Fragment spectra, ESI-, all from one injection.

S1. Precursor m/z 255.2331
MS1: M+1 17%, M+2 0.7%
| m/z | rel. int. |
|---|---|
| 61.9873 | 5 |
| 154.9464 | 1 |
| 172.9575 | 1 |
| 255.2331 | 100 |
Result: Composition C16H31O2-; not identified further. tR 453 s. CE 30.

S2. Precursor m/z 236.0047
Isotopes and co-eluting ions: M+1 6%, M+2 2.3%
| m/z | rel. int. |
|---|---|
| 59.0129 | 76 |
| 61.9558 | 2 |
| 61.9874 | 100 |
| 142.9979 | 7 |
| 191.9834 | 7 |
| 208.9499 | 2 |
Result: Candidate ion formulas, none certain: C6H6NO9- 0.81; C7H10NO4S2- 0.19. Under C6H6NO9-: peaks explained: 142.9979 C5H3O5-, 59.0129 C2H3O2-. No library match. tR 453 s. CE 30.

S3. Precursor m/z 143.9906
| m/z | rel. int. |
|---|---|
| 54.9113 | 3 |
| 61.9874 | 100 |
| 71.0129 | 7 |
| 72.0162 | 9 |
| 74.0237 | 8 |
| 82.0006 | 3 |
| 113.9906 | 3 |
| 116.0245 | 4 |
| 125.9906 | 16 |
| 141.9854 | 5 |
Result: No formula scored well. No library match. tR 454 s. CE 30.

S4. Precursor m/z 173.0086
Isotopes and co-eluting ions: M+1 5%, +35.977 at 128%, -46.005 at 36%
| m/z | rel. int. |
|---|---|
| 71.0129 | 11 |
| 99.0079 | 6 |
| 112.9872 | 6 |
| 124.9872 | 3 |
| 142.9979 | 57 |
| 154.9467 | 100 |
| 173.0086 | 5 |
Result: Composition C6H5O6-; not identified further. Much of the strong signal is not assigned to this ion. tR 454 s. CE 30.

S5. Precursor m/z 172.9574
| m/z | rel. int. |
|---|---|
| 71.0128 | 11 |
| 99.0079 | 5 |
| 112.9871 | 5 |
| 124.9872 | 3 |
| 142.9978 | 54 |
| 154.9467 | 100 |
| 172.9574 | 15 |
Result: Reads as inorganic or metal-containing ion. Confidence 0.80. The spectrum may be mixed. tR 454 s. CE 30.

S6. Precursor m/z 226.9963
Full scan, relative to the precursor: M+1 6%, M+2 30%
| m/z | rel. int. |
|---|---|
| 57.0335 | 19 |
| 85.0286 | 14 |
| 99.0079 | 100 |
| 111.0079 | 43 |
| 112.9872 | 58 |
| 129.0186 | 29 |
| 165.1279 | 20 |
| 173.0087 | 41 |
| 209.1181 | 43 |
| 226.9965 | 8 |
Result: Likely formula C6H9ClO7 ([M-H]-, ion C6H8ClO7-). Confidence 0.79. tR 455 s. CE 30.
Peaks: 226.9965: C6H8ClO7- (precursor); 173.0087: C6H5O6-; 129.0186: C5H5O4-; 112.9872: C4HO4-; 111.0079: C5H3O3-; 99.0079: C4H3O3-; 85.0286: C4H5O2-; 57.0335: C3H5O-
Chance of each structure: O=C1OC(C(O)CO)C2(O)OC12O as [M+Cl]- 0.08; 5-[(1S)-1,2-dihydroxyethyl]-4-hydroperoxyoxolane-2,3-dione, O=C1OC(C(O)CO)C(OO)C1=O as [M+Cl]- 0.07; 5-[(1S)-1,2-dihydroxyethyl]-3,3-dihydroxyoxolane-2,4-dione, O=C1OC(C(O)CO)C(=O)C1(O)O as [M+Cl]- 0.06; O=C(O)C(O)C(O)C(Cl)C(O)C(=O)O as [M-H]- (in silico) 0.04; none of these 0.75

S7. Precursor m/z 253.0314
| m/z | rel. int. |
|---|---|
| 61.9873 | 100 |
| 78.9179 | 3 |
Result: Reads as inorganic or metal-containing ion. This scan alone may not settle the call. Confidence 0.78. tR 455 s. CE 30.

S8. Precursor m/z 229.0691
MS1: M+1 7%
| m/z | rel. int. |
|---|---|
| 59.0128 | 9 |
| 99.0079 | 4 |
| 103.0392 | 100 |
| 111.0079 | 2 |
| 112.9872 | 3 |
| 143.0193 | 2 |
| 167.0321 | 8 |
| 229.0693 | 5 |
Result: Tentative composition C8H14NaO6-. Another ion of the same compound would help confirm this. Confidence 0.88. tR 455 s. CE 30.
Peaks: 229.0693: C8H14NaO6- (precursor); 167.0321: C6H8NaO4-; 103.0392: C4H7O3-; 99.0079: C4H3O3-; 59.0128: C2H3O2-

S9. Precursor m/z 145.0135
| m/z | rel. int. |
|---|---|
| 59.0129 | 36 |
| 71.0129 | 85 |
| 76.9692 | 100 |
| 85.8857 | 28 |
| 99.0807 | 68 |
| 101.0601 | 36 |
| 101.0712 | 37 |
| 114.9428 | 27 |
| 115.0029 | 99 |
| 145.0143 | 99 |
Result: Tentative composition C5H5O5-. The spectrum may be mixed. tR 455 s. CE 30.

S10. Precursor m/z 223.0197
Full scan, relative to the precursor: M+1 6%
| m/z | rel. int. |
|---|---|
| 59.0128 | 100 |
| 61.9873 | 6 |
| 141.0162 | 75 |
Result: Probably not a sample metabolite as such: salt cluster ion, C6H9O6Na2-. Confidence 0.97. tR 455 s. CE 30.

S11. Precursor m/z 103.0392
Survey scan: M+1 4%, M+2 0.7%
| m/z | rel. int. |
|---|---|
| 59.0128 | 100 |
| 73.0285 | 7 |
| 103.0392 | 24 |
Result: No formula scored well. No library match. tR 456 s. CE 30.

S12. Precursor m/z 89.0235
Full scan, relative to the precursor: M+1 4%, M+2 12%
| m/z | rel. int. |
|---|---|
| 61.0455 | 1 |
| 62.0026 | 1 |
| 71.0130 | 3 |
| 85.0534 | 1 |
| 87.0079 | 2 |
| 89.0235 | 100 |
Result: Mass differences fit H2O to 71.0130. No formula scored well. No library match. tR 456 s. CE 30.

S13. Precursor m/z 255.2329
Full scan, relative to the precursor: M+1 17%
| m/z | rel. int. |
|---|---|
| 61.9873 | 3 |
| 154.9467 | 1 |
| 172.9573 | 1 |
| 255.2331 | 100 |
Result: Composition C16H31O2-; not identified further. tR 456 s. CE 30.

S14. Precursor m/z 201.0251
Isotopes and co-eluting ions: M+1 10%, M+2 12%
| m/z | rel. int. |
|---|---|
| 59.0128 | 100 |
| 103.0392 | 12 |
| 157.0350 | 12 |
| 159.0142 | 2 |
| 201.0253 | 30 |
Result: Mass differences fit CO2 to 157.0350. Candidate ion formulas, none certain: C5H13O4S2- 0.11. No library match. tR 456 s. CE 30.

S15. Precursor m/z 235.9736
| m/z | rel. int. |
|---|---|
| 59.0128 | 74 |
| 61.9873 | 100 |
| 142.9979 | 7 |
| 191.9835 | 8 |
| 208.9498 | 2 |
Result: Probably not a sample metabolite as such: salt cluster ion, C4H8NO6PK-. Confidence 0.97. The spectrum may be mixed. tR 457 s. CE 30.

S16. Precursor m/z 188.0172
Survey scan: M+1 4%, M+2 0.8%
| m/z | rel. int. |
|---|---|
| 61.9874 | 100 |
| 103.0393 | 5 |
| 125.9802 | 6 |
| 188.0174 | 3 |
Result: Reads as inorganic or metal-containing ion. This scan alone may not settle the call. Confidence 0.78. tR 457 s. CE 30.

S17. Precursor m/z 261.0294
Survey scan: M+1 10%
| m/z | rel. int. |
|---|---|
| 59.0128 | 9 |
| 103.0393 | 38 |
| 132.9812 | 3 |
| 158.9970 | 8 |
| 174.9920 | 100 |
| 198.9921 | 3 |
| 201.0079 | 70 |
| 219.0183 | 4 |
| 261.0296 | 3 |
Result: Mass differences fit C2H4O2 to 201.0079. Candidate ion formulas, none certain: C7H9N4O5S- 0.22. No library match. tR 457 s. CE 30.

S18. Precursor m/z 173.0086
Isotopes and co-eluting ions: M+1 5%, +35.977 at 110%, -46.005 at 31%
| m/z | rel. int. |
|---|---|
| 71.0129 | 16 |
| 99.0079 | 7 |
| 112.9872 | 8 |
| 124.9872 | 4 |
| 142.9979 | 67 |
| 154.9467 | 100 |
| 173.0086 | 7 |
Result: Composition C6H5O6-; not identified further. Much of the strong signal is not assigned to this ion. tR 458 s. CE 30.

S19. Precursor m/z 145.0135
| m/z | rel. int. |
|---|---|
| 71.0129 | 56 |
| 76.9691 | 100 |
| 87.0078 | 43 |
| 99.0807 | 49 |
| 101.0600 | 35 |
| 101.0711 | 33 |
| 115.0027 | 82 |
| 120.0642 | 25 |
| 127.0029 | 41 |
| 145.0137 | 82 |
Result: Tentative composition C5H5O5-. The spectrum may be mixed. tR 459 s. CE 30.

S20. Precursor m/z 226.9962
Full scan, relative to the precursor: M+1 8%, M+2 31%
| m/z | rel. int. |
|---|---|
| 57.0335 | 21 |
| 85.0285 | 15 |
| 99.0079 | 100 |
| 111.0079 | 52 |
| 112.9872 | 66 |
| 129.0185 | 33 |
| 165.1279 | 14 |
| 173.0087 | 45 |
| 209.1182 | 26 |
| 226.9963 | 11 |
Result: Likely formula C6H9ClO7 ([M-H]-, ion C6H8ClO7-). Confidence 0.80. tR 459 s. CE 30.
Peaks: 226.9963: C6H8ClO7- (precursor); 173.0087: C6H5O6-; 129.0185: C5H5O4-; 112.9872: C4HO4-; 111.0079: C5H3O3-; 99.0079: C4H3O3-; 85.0285: C4H5O2-; 57.0335: C3H5O-
Chance of each structure: O=C1OC(C(O)CO)C2(O)OC12O as [M+Cl]- 0.08; 5-[(1S)-1,2-dihydroxyethyl]-4-hydroperoxyoxolane-2,3-dione, O=C1OC(C(O)CO)C(OO)C1=O as [M+Cl]- 0.07; 5-[(1S)-1,2-dihydroxyethyl]-3,3-dihydroxyoxolane-2,4-dione, O=C1OC(C(O)CO)C(=O)C1(O)O as [M+Cl]- 0.06; O=C(O)C(O)C(O)C(Cl)C(O)C(=O)O as [M-H]- (in silico) 0.04; none of these 0.75

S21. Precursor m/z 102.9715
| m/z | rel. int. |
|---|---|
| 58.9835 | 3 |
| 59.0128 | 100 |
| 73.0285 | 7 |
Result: No formula scored well. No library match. The spectrum may be mixed. tR 459 s. CE 30.

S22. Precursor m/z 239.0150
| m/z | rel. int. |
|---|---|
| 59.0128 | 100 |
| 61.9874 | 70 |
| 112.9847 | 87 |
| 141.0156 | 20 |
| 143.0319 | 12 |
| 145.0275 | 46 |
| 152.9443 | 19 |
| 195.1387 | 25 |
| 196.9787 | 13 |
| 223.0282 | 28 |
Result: No formula scored well. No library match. The spectrum may be mixed. tR 459 s. CE 30.

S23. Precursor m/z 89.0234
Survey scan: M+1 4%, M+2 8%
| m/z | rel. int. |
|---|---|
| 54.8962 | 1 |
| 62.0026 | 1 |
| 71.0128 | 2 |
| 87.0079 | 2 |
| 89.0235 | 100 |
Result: Likely formula C3H6O3 ([M-H]-, ion C3H5O3-). tR 460 s. CE 30.

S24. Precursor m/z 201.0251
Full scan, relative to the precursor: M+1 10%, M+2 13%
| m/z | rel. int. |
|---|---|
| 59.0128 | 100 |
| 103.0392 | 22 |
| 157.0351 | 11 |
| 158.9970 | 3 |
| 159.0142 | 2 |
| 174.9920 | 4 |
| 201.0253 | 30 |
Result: Mass differences fit CO2 to 157.0351. Candidate ion formulas, none certain: C5H13O4S2- 0.11. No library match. tR 460 s. CE 30.

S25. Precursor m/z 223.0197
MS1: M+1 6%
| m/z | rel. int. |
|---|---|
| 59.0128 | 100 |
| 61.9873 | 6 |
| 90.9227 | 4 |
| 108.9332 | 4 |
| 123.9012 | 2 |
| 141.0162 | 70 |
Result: Probably not a sample metabolite as such: salt cluster ion, C6H9O6Na2-. Confidence 0.97. tR 460 s. CE 30.

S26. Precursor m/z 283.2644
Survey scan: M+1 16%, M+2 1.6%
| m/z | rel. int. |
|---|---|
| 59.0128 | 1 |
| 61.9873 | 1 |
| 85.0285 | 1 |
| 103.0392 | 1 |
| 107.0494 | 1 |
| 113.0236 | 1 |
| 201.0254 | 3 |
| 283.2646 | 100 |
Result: Tentative composition C18H35O2-. tR 460 s. CE 30.

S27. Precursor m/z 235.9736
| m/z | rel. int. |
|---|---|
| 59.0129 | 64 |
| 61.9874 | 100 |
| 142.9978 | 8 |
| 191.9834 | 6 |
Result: Probably not a sample metabolite as such: salt cluster ion, C4H8NO6PK-. Confidence 0.97. The spectrum may be mixed. tR 461 s. CE 30.

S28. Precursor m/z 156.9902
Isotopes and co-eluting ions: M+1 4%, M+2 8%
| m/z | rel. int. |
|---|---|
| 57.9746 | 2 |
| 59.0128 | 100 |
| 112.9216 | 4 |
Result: Mass differences fit H3PO4 to 59.0128. No formula scored well. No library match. tR 461 s. CE 30.

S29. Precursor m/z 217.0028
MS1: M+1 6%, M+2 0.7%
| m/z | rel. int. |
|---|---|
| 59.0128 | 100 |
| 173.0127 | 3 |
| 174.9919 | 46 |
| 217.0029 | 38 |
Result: Mass differences fit C2H2O to 174.9919. Candidate ion formulas, none certain: C4H11O6P2- 0.18. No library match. tR 461 s. CE 30.

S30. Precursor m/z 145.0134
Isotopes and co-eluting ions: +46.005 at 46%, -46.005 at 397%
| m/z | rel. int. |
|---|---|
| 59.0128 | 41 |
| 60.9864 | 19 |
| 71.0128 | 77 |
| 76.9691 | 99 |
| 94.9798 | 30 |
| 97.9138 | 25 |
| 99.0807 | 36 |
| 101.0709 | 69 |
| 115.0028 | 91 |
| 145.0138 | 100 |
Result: Tentative composition C5H5O5-. tR 462 s. CE 30.

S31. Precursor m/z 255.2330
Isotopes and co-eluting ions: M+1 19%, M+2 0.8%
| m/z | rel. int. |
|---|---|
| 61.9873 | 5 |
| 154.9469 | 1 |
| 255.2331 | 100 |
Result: Composition C16H31O2-; not identified further. tR 463 s. CE 30.

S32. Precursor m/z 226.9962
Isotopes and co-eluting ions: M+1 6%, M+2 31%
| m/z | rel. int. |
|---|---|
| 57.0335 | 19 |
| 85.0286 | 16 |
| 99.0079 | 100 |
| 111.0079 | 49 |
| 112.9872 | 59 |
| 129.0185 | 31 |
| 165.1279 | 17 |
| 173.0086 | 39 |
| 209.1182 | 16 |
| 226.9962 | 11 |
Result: Likely formula C6H9ClO7 ([M-H]-, ion C6H8ClO7-). Confidence 0.80. tR 464 s. CE 30.
Peaks: 226.9962: C6H8ClO7- (precursor); 173.0086: C6H5O6-; 129.0185: C5H5O4-; 112.9872: C4HO4-; 111.0079: C5H3O3-; 99.0079: C4H3O3-; 85.0286: C4H5O2-; 57.0335: C3H5O-
Chance of each structure: O=C1OC(C(O)CO)C2(O)OC12O as [M+Cl]- 0.08; 5-[(1S)-1,2-dihydroxyethyl]-4-hydroperoxyoxolane-2,3-dione, O=C1OC(C(O)CO)C(OO)C1=O as [M+Cl]- 0.07; 5-[(1S)-1,2-dihydroxyethyl]-3,3-dihydroxyoxolane-2,4-dione, O=C1OC(C(O)CO)C(=O)C1(O)O as [M+Cl]- 0.06; O=C(O)C(O)C(O)C(Cl)C(O)C(=O)O as [M-H]- (in silico) 0.04; none of these 0.75

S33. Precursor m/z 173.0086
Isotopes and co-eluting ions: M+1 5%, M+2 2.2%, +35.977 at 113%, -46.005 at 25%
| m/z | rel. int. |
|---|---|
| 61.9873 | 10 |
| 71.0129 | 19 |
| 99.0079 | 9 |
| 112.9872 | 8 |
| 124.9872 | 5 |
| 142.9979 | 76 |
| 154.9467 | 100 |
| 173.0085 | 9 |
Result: Composition C6H5O6-; not identified further. Much of the strong signal is not assigned to this ion. tR 464 s. CE 30.

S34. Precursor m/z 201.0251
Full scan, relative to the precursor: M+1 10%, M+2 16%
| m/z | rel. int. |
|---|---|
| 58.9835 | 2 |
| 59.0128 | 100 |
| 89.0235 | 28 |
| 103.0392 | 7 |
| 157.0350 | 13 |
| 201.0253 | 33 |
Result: Mass differences fit CO2 to 157.0350. Candidate ion formulas, none certain: C5H13O4S2- 0.31. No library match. tR 464 s. CE 30.

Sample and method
Species: Mus musculus
MS platform: Thermo Q Exactive HF-X Orbitrap
Sample metadata: material: Liver; genotype: hepatic Pptc7 knockout; extract: acetonitrile/methanol/water 4/4/2; method: HILIC negative mode; treatment: fasting 18 h
Study: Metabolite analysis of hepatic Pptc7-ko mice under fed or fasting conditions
